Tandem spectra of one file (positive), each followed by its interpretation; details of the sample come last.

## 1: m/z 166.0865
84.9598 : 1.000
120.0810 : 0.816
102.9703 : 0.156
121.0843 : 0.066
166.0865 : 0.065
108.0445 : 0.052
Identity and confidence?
Likely Phenylalanine, NC(Cc1ccccc1)C(=O)O (C9H11NO2, [M+H]+). Some main peaks are unassigned, so the spectrum may be mixed. RT 0.7 min.

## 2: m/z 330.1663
86.0965 : 1.000 = C5H12N+
116.0708 : 0.468 = C5H10NO2+
185.1654 : 0.442 = C10H21N2O+
98.0601 : 0.417 = C5H8NO+
136.0623 : 0.325 = C7H8N2O+•
72.0811 : 0.308 = C4H10N+
101.0711 : 0.307 = C4H9N2O+
213.1597 : 0.197 = C11H21N2O2+
194.0817 : 0.191 = C10H12NO3+
215.1389 : 0.177 = C10H19N2O3+
187.1084 : 0.176 = C8H15N2O3+
149.0599 : 0.169 = C9H9O2+
84.0809 : 0.152 = C5H10N+
166.0864 : 0.148 = C9H12NO2+
What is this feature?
Tentatively Asp-Val-Pro, CC(C)C(NC(=O)C(N)CC(=O)O)C(=O)N1CCCC1C(=O)O or a related isomer (C14H23N3O6, [M+H]+). Likely class: Carboxylic acids and derivatives. This scan alone may not settle the call. Estimated probability 0.59. RT 0.7 min.
Chance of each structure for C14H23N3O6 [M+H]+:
Asp-Val-Pro, CC(C)C(NC(=O)C(N)CC(=O)O)C(=O)N1CCCC1C(=O)O (59%)
something else (41%)

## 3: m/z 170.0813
170.0813 : 1.000 = C8H12NO3+ (precursor)
100.1121 : 0.955
138.1029 : 0.890
86.0965 : 0.804 = C5H12N+ loss of C3O3
124.0759 : 0.486 = C7H10NO+ loss of CH2O2
111.0805 : 0.454 = C7H11O+ loss of CHNO2
153.0911 : 0.423
70.0654 : 0.392 = C4H8N+
130.9667 : 0.372
148.9771 : 0.366
109.0650 : 0.353 = C7H9O+ loss of CH3NO2
129.1024 : 0.294
142.0865 : 0.271 = C7H12NO2+ loss of CO
152.0708 : 0.257 = C8H10NO2+ loss of H2O
Best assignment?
The ion is C8H12NO3+. Estimated probability 0.99. RT 0.6 min.

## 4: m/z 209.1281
128.0708 : 1.000 = C6H10NO2+ loss of C5H7N
149.0598 : 0.910 = C9H9O2+ loss of C2H8N2
209.1279 : 0.542 = C11H17N2O2+ (precursor)
148.1122 : 0.482 = C10H14N+ loss of CH3NO2
187.9172 : 0.339
84.0809 : 0.334 = C5H10N+
105.0336 : 0.303 = C7H5O+
178.0868 : 0.254 = C10H12NO2+ loss of CH5N
70.0655 : 0.247 = C4H8N+
134.0966 : 0.237 = C9H12N+ loss of C2H5NO2
86.0965 : 0.220 = C5H12N+
193.0977 : 0.212 = C10H13N2O2+ loss of CH4
181.0975 : 0.196 = C9H13N2O2+ loss of C2H4
163.0865 : 0.192 = C9H11N2O+ loss of C2H6O
Identity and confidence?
Best ion formula, uncertain: C11H17N2O2+. Estimated probability 0.57. RT 0.7 min.

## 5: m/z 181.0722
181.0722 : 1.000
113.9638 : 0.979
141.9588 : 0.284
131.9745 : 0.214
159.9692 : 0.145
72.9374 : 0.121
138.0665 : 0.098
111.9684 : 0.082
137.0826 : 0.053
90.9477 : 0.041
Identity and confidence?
The ion is C7H9N4O2+. Some main peaks are unassigned, so the spectrum may be mixed. RT 0.7 min.

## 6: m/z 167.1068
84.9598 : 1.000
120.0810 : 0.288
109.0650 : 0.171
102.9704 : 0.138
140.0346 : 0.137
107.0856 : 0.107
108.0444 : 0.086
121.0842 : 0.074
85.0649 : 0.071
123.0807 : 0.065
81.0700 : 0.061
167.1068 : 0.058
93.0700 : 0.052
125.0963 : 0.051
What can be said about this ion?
Losses from the precursor: C2H4O2 to 107.0856. Fragments with one fitting formula: 125.0963 C8H13O+, 123.0807 C8H11O+, 120.0810 C8H10N+, 109.0650 C7H9O+, 108.0444 C6H6NO+, 107.0856 C8H11+, 93.0700 C7H9+, 85.0649 C5H9O+, 81.0700 C6H9+. No confident formula. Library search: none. RT 0.7 min.

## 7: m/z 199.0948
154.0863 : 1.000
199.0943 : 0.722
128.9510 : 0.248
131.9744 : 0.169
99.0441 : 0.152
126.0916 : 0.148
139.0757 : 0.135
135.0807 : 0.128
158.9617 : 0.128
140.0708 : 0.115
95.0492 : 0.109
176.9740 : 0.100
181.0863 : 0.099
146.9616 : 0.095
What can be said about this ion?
Best ion formula, uncertain: C8H16NaO4+. Another ion of the same compound would help confirm this. Some main peaks are unassigned, so the spectrum may be mixed. RT 0.7 min.

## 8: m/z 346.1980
86.0965 : 1.000 = C5H12N+
72.0810 : 0.718 = C4H10N+
185.1651 : 0.683 = C10H21N2O+
213.1599 : 0.244 = C11H21N2O2+
186.1128 : 0.198 = C9H16NO3+
201.1237 : 0.183 = C9H17N2O3+
60.0448 : 0.166 = C2H6NO+
105.0659 : 0.163 = C3H9N2O2+
116.0707 : 0.156 = C5H10NO2+
216.0979 : 0.135 = C8H14N3O4+
293.1498 : 0.128 = C15H21N2O4+ loss of 2 H2O + NH3
84.0809 : 0.125 = C5H10N+
247.1289 : 0.111 = C10H19N2O5+ loss of C5H9NO
152.0568 : 0.102
Identity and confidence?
Likely formula C15H27N3O6 ([M+H]+, ion C15H28N3O6+). Likely class: Polypeptides. Estimated probability 0.97. RT 0.7 min.
Chance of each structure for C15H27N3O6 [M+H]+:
Val-Leu-Asp, CC(C)CC(NC(=O)C(N)C(C)C)C(=O)NC(CC(=O)O)C(=O)O (11%)
Val-Ile-Asp, CCC(C)C(NC(=O)C(N)C(C)C)C(=O)NC(CC(=O)O)C(=O)O (5%)
Leu-Val-Asp, CC(C)CC(N)C(=O)NC(C(=O)NC(CC(=O)O)C(=O)O)C(C)C (3%)
something else (81%)

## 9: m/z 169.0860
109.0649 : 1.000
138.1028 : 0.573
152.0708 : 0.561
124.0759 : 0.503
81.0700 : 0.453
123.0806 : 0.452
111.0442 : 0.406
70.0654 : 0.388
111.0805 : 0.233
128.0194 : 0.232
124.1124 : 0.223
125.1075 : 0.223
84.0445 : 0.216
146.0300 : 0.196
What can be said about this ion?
Losses from the precursor: CH2O2 to 123.0806, C2H4O2 to 109.0649. Fragments with one fitting formula: 124.0759 C7H10NO+, 123.0806 C8H11O+, 111.0805 C7H11O+, 111.0442 C6H7O2+, 109.0649 C7H9O+, 81.0700 C6H9+. No confident formula. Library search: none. RT 0.7 min.

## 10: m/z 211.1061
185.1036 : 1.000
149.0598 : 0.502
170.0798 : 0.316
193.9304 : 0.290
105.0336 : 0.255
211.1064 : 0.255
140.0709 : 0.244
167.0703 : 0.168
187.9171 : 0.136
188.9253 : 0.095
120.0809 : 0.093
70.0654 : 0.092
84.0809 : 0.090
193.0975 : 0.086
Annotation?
Best ion formula, uncertain: C8H16N2NaO3+. The call may need more than this one scan. RT 0.6 min.

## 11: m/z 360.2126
86.0965 : 1.000 = C5H12N+
185.1651 : 0.640 = C10H21N2O+
72.0810 : 0.401 = C4H10N+
129.1024 : 0.373 = C6H13N2O+
84.0809 : 0.245 = C5H10N+
213.1599 : 0.238 = C11H21N2O2+
148.0605 : 0.134 = C5H10NO4+
186.1686 : 0.079
247.1287 : 0.072 = C10H19N2O5+
70.0654 : 0.069 = C4H8N+
133.0610 : 0.053 = C4H9N2O3+
87.0999 : 0.044
261.1435 : 0.043
116.0707 : 0.042 = C5H10NO2+
Which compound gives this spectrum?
Tentatively Leu-Val-Glu, CC(C)CC(N)C(=O)NC(C(=O)NC(CCC(=O)O)C(=O)O)C(C)C or a related isomer (C16H29N3O6, [M+H]+). Likely class: Polypeptides. Estimated probability 0.51. RT 0.6 min.
Chance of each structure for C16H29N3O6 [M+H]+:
Val-Ile-Glu, CCC(C)C(NC(=O)C(N)C(C)C)C(=O)NC(CCC(=O)O)C(=O)O (6%)
Leu-Val-Glu, CC(C)CC(N)C(=O)NC(C(=O)NC(CCC(=O)O)C(=O)O)C(C)C (4%)
Ile-Val-Glu, CCC(C)C(N)C(=O)NC(C(=O)NC(CCC(=O)O)C(=O)O)C(C)C (4%)
something else (86%)

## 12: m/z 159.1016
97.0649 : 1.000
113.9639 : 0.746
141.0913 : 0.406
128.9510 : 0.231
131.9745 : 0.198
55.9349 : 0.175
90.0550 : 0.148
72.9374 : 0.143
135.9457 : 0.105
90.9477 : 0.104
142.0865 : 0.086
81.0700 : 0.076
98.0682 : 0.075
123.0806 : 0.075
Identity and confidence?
Likely formula C8H14O3 ([M+H]+, ion C8H15O3+). Some main peaks are unassigned, so the spectrum may be mixed. RT 0.7 min.

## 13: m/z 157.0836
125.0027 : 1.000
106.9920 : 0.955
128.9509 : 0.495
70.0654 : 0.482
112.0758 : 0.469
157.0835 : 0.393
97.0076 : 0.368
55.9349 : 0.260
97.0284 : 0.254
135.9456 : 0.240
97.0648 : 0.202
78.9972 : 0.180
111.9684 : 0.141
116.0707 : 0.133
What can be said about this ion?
Fragments with one fitting formula: 116.0707 C5H10NO2+, 112.0758 C6H10NO+, 97.0284 C5H5O2+. No confident formula. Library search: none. RT 0.7 min.

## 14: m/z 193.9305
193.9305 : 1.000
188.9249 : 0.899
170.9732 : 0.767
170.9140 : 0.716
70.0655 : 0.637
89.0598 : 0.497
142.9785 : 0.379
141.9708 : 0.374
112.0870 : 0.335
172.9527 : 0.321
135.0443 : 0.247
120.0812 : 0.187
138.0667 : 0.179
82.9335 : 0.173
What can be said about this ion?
Reads as inorganic or metal-containing ion. This scan alone may not settle the call. Estimated probability 0.78. RT 0.8 min.

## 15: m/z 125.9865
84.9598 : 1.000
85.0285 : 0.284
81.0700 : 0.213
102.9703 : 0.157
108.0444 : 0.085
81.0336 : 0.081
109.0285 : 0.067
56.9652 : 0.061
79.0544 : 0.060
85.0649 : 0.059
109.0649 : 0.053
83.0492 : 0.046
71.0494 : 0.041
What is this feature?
Likely calcium adduct ion: CaC3H4NO2+. Estimated probability 0.65. RT 0.6 min.
